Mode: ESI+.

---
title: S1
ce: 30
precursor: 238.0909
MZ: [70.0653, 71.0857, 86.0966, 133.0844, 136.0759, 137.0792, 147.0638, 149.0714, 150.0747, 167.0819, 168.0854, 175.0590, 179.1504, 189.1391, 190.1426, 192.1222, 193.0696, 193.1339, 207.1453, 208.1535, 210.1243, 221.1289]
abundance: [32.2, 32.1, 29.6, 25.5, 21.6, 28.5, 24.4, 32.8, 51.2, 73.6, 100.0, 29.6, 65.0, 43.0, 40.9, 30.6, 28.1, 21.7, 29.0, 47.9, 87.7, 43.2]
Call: Best ion formula, uncertain: C11H13N2O4+. What was isolated is the M+1 isotope of that ion.

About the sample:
Source: Bacteroides uniformis
Instrument: Thermo Orbitrap Exploris 480
Preparation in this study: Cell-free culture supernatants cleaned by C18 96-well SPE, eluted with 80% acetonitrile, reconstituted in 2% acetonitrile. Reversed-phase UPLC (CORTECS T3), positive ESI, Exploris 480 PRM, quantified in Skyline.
Medium: tryptic soy broth
Strain: strain D6
Material: culture supernatant
Sample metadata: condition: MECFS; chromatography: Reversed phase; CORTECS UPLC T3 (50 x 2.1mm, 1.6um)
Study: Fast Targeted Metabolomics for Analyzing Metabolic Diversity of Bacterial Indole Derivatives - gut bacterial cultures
